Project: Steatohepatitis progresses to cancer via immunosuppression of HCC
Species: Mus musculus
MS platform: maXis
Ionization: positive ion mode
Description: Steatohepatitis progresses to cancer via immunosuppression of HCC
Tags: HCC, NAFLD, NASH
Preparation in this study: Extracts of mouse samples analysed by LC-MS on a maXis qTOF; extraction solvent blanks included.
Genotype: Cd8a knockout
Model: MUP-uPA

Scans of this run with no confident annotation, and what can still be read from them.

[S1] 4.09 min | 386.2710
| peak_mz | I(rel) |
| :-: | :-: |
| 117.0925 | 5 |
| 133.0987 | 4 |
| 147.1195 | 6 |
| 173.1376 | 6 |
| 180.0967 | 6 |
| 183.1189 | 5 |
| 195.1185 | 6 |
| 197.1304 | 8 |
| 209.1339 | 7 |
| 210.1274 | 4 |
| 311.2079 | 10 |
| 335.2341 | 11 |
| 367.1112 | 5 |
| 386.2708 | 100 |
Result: Ion formula probably C24H36NO3+. This scan alone may not settle the call.

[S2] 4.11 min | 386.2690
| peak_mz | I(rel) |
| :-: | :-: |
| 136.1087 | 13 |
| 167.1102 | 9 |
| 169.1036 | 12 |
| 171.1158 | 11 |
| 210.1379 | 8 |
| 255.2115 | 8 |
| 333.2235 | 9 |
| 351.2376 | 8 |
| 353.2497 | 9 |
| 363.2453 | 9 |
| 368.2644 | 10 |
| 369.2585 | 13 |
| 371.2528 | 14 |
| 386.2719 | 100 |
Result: Ion formula probably C24H36NO3+. This scan alone may not settle the call.

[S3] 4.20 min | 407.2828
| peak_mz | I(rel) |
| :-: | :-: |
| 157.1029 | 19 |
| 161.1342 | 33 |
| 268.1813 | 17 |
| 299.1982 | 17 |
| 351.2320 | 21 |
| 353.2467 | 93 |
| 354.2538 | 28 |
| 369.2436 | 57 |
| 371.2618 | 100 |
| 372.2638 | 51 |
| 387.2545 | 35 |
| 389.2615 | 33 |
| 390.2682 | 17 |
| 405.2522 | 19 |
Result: Ion formula C24H39O5+; adduct and structure open. This scan alone may not settle the call.

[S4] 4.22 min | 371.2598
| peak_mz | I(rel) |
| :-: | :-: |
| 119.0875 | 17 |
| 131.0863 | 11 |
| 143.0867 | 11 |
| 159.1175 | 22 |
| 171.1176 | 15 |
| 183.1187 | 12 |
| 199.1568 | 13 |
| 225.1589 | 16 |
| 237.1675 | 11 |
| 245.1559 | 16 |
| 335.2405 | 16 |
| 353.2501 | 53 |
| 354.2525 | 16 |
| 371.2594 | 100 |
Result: Ion formula probably C24H35O3+.

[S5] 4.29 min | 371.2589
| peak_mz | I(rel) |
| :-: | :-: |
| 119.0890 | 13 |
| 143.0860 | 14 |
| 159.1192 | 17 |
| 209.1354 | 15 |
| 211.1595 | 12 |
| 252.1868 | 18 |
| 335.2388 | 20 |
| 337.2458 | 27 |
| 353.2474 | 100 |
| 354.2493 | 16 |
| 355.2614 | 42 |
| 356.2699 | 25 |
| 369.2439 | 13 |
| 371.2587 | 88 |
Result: Ion formula probably C24H35O3+.

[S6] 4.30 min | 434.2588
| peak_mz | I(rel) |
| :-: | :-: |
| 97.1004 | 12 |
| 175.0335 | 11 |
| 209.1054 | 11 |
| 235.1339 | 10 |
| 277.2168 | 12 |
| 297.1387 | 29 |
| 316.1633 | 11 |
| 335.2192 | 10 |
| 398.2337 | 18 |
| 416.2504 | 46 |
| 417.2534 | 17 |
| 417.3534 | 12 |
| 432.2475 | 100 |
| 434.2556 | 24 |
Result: Mass differences fit H2O to 416.2504. Fragments with one fitting formula: 97.1004 C7H13+. No confident formula. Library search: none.

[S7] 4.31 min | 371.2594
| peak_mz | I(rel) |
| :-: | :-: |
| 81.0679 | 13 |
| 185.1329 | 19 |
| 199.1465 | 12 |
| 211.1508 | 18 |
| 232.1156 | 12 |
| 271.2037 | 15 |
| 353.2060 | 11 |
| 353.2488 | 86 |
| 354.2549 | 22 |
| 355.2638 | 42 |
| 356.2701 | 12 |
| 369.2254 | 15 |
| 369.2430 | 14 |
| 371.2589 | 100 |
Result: Ion formula probably C24H35O3+.

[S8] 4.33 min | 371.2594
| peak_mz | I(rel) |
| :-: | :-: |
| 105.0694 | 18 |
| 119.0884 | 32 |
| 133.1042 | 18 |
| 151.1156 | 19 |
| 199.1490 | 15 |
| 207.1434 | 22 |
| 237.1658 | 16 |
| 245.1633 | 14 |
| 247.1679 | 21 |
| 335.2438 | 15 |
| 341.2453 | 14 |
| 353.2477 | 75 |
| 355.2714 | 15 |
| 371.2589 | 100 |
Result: Ion formula probably C24H35O3+.

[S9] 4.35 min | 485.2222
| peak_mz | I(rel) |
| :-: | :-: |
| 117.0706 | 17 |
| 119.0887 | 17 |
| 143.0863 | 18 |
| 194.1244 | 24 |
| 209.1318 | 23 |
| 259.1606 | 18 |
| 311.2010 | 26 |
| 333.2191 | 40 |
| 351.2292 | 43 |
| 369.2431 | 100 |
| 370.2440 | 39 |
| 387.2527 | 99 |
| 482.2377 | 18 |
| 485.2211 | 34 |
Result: Ion formula probably C24H37O8S+. Confidence 0.57.
Assigned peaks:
- 485.2211 C24H37O8S+ (precursor)
- 387.2527 C24H35O4+ (H2O4S lost)
- 369.2431 C21H37O3S+
- 209.1318 C16H17+
- 143.0863 C11H11+
- 119.0887 C6H15S+
- 117.0706 C9H9+

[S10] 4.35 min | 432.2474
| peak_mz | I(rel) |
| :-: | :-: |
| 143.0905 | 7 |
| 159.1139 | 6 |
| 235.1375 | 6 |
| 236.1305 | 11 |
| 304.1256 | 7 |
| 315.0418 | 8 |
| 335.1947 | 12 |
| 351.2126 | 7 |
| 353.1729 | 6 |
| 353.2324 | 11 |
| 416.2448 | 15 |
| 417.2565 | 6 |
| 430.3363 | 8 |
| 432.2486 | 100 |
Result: Ion C21H35N3NaO5+, likely [M+Na]+ of C21H35N3O5; structure open. Likely class: Carboxylic acids and derivatives. Another ion of the same compound would help confirm this. Confidence 0.92.
Assigned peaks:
- 432.2486 C21H35N3NaO5+ (precursor)
- 304.1256 C13H19N3NaO4+

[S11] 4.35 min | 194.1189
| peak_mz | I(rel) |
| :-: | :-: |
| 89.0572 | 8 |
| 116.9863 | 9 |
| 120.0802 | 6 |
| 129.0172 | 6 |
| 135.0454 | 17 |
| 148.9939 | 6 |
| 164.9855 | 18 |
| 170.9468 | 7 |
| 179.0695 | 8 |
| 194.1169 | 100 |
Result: Ion formula probably C11H16NO2+. This scan alone may not settle the call.

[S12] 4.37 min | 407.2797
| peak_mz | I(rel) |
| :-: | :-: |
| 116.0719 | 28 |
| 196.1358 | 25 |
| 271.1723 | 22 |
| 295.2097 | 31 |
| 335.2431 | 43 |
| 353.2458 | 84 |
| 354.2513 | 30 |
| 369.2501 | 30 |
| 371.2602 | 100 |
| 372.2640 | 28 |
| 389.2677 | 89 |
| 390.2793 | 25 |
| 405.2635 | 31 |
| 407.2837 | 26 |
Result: Ion formula C24H39O5+; adduct and structure open.

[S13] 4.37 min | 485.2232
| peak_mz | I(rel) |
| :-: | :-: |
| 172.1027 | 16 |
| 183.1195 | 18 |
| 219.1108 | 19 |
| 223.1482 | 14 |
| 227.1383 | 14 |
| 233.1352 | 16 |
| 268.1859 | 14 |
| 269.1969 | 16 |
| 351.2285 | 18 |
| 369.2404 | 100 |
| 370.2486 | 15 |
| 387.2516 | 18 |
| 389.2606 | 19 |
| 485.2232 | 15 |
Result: Ion formula C24H37O8S+; adduct and structure open. This scan alone may not settle the call.

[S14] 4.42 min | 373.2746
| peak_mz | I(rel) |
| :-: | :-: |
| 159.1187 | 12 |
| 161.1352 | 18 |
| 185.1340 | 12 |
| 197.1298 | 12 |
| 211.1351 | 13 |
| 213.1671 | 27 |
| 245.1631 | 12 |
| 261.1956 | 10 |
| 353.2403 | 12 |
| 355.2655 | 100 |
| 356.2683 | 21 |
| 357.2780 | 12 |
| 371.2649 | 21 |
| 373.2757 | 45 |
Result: Ion formula probably C24H37O3+.

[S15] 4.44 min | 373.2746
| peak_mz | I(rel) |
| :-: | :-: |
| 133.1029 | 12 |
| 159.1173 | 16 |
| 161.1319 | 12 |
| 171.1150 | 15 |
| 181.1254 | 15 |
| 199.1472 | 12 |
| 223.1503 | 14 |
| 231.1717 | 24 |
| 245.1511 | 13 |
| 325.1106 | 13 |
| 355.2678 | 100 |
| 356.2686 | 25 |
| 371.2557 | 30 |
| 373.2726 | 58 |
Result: Ion formula probably C24H37O3+.

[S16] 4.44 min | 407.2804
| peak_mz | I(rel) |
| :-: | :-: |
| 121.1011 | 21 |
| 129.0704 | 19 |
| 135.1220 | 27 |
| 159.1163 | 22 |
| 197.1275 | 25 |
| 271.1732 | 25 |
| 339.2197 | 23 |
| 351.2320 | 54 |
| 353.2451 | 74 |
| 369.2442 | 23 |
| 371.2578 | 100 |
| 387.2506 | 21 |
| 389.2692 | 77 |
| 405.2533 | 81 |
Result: Mass differences fit H2O to 389.2692, 2 H2O to 371.2578, C5H8 to 339.2197. Fragments with one fitting formula: 129.0704 C10H9+. No confident formula. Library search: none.

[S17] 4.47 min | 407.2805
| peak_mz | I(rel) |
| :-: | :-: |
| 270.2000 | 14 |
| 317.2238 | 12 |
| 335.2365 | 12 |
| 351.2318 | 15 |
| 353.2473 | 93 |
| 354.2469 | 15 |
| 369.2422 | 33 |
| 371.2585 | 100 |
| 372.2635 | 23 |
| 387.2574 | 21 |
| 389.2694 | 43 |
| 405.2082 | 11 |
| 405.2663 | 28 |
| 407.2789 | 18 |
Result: Tentatively 3-Dehydrocholic acid, CC(CCC(=O)O)C1CCC2C3C(O)CC4CC(=O)CCC4(C)C3CC(O)C12C or a related isomer (C24H38O5, [M+H]+). Likely class: Steroids and steroid derivatives. Confidence 0.51.
Structure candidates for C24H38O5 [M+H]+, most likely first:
- 3-Dehydrocholic acid, CC(CCC(=O)O)C1CCC2C3C(O)CC4CC(=O)CCC4(C)C3CC(O)C12C 24%
- none of these 76%
Assigned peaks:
- 407.2789 C24H39O5+ (precursor)
- 389.2694 C24H37O4+ (H2O lost)
- 371.2585 C24H35O3+ (2 H2O lost)
- 353.2473 C24H33O2+ (3 H2O lost)
- 335.2365 C24H31O+ (H8O4 lost)
- 317.2238 C24H29+ (H10O5 lost)

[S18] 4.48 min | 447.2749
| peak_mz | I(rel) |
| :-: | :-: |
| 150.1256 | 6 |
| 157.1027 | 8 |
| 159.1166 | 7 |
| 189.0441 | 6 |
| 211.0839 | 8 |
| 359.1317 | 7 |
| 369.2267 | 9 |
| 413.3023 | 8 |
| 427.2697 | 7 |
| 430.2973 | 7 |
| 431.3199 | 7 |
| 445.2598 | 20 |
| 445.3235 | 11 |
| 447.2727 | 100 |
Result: Ion formula probably C24H40NaO6+. This scan alone may not settle the call.

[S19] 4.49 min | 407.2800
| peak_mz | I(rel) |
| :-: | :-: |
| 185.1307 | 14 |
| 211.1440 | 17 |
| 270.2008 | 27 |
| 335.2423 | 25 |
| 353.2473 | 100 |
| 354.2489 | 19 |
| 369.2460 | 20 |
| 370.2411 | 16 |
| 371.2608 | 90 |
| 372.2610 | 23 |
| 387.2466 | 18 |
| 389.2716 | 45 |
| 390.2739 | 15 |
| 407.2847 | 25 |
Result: Ion formula C24H39O5+; adduct and structure open. This scan alone may not settle the call. Confidence 0.95.
Assigned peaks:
- 389.2716 C24H37O4+ (H2O lost)
- 371.2608 C24H35O3+ (2 H2O lost)
- 353.2473 C24H33O2+ (3 H2O lost)
- 185.1307 C14H17+

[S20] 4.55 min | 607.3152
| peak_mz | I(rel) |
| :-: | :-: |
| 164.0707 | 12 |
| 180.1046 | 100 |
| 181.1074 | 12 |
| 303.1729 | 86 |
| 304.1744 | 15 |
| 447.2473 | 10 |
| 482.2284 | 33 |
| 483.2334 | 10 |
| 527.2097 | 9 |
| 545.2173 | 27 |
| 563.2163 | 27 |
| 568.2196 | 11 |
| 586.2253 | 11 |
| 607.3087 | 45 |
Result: Ion formula probably C33H43N4O7+. This scan alone may not settle the call.

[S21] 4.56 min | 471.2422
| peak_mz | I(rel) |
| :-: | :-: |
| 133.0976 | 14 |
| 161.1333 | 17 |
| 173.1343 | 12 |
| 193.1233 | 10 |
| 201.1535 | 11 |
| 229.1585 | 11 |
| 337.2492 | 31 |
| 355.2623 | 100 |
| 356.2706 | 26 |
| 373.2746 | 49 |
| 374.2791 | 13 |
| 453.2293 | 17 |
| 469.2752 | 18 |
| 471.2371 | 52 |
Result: Ion formula C24H39O7S+; adduct and structure open. Likely class: Steroids and steroid derivatives. This scan alone may not settle the call. Confidence 0.94.
Assigned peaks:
- 471.2371 C24H39O7S+ (precursor)
- 453.2293 C24H37O6S+ (H2O lost)
- 373.2746 C24H37O3+ (H2O4S lost)
- 355.2623 C21H39O2S+
- 229.1585 C16H21O+
- 193.1233 C12H17O2+
- 173.1343 C10H21S+
- 161.1333 C12H17+

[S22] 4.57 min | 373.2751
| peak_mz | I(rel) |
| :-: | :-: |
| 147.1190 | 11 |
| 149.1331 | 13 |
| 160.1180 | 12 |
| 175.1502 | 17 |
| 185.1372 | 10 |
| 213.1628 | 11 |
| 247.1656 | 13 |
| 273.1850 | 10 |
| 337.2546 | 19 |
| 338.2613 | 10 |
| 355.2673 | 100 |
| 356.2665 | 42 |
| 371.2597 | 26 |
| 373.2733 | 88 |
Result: Ion formula probably C24H37O3+.

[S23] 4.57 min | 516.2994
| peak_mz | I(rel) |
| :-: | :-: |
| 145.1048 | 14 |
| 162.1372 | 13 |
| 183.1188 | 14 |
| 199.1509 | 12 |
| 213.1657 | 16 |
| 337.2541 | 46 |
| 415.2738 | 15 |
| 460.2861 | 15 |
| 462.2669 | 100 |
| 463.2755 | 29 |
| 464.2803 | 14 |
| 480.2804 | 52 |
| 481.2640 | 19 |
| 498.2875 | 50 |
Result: Likely Taurocholic acid, CC(CCC(=O)NCCS(=O)(=O)O)C1CCC2C3C(O)CC4CC(O)CCC4(C)C3CC(O)C12C or a close isomer (C26H45NO7S, [M+H]+). Likely class: Steroids and steroid derivatives. Confidence 0.81.
Structure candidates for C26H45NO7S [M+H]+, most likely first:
- Taurocholic acid, CC(CCC(=O)NCCS(=O)(=O)O)C1CCC2C3C(O)CC4CC(O)CCC4(C)C3CC(O)C12C 27%
- CC(CCC(=O)NCCS(=O)(=O)O)C1CCC2C3(O)CCC4CC(O)CCC4(C)C3CC(O)C12C 15%
- CC(CCC(=O)NCCS(=O)(=O)O)C1CCC2C3C(O)CC4CC(O)CCC4(C)C3(O)CCC12C 5%
- CC(CCC(=O)NCCS(=O)(=O)O)C1CCC2C3CC(O)C4CC(O)CCC4(C)C3CC(O)C12C 4%
- none of these 49%
Assigned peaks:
- 498.2875 C26H44NO6S+ (H2O lost)
- 481.2640 C26H41O6S+ (H2O + NH3 lost)
- 480.2804 C26H42NO5S+ (2 H2O lost)
- 462.2669 C26H40NO4S+ (3 H2O lost)
- 199.1509 C12H23S+
- 183.1188 C11H19S+
- 145.1048 C8H17S+

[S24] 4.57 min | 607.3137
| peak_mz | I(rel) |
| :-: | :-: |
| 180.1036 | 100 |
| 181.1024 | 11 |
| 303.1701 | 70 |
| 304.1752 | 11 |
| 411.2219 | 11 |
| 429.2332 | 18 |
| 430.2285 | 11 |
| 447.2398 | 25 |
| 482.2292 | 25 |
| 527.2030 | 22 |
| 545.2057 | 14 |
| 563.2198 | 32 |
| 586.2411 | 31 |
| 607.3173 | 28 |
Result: Ion C33H43N4O7+, likely [M+H]+ of C33H42N4O7; structure open. Likely class: Tetrapyrroles and derivatives. This scan alone may not settle the call. Confidence 0.83.
Assigned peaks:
- 607.3173 C33H43N4O7+ (precursor)
- 430.2285 C30H28N3+
- 303.1701 C17H23N2O3+
- 181.1024 C14H13+
- 180.1036 C10H14NO2+

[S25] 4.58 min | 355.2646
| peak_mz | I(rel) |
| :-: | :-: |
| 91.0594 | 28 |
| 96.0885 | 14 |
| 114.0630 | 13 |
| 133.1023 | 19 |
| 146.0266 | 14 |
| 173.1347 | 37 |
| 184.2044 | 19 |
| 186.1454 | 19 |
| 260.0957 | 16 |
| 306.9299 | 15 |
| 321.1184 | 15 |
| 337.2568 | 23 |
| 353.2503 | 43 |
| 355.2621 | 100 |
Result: Ion formula C24H35O2+; adduct and structure open. This scan alone may not settle the call. Much of the strong signal is not assigned to this ion.

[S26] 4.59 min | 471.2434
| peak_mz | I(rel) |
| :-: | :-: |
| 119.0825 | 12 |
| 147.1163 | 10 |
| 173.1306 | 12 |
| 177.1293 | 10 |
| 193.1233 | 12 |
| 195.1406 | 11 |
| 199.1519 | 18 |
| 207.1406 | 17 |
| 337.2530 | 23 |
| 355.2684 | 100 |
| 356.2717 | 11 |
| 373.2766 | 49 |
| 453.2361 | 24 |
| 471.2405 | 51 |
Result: Ion formula probably C24H39O7S+. Likely class: Steroids and steroid derivatives. Confidence 0.78.
Assigned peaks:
- 471.2405 C24H39O7S+ (precursor)
- 373.2766 C24H37O3+ (H2O4S lost)
- 355.2684 C21H39O2S+
- 337.2530 C21H37OS+
- 207.1406 C10H23O2S+
- 199.1519 C12H23S+
- 193.1233 C12H17O2+
- 177.1293 C9H21OS+
- 173.1306 C13H17+
- 147.1163 C11H15+

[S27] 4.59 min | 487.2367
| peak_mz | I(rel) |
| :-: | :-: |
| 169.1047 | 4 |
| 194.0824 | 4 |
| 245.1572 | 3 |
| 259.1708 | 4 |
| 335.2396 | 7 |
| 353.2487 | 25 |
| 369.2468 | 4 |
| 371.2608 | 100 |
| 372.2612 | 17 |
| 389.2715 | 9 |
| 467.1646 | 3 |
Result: Ion C24H39O8S+, likely [M+H]+ of C24H38O8S; structure open. Likely class: Steroids and steroid derivatives. Confidence 0.76.
Structure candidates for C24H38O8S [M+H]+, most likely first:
- CC(CCC(=O)O)C1CCC2C3C(OS(=O)(=O)O)CC4CC(=O)CCC4(C)C3CC(O)C12C 32%
- CC(CCC(=O)O)C1CCC2C3C(O)CC4CC(=O)CCC4(C)C3CC(OS(=O)(=O)O)C12C (in silico) 4%
- CC(CCC(=O)O)C1CCC2C3C(O)C=C4CC(OS(=O)(=O)O)CCC4(C)C3CC(O)C12C (in silico) 3%
- none of these 61%
Assigned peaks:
- 389.2715 C24H37O4+ (H2O4S lost)
- 371.2608 C21H39O3S+
- 353.2487 C21H37O2S+

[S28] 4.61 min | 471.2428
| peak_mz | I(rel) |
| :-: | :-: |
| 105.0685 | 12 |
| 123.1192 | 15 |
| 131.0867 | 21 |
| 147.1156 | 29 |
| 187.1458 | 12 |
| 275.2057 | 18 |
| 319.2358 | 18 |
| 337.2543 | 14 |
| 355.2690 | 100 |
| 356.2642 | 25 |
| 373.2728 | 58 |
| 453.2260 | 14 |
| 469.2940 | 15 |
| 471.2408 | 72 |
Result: Ion formula C24H39O7S+; adduct and structure open. Likely class: Steroids and steroid derivatives. This scan alone may not settle the call. Confidence 0.93.
Assigned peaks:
- 471.2408 C24H39O7S+ (precursor)
- 453.2260 C24H37O6S+ (H2O lost)
- 373.2728 C24H37O3+ (H2O4S lost)
- 355.2690 C21H39O2S+
- 337.2543 C21H37OS+
- 275.2057 C15H31O2S+
- 147.1156 C11H15+
- 131.0867 C10H11+
- 105.0685 C8H9+

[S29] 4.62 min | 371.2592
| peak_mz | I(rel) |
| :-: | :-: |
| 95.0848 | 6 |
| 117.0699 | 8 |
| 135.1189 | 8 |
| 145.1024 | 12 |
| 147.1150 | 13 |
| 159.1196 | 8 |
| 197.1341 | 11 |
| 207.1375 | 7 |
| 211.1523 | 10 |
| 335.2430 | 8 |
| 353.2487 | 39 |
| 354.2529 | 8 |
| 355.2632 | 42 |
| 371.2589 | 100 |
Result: Ion formula C24H35O3+; adduct and structure open. Confidence 0.94.
Assigned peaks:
- 371.2589 C24H35O3+ (precursor)
- 353.2487 C24H33O2+ (H2O lost)
- 207.1375 C13H19O2+
- 197.1341 C15H17+
- 147.1150 C11H15+
- 145.1024 C11H13+
- 117.0699 C9H9+
- 95.0848 C7H11+
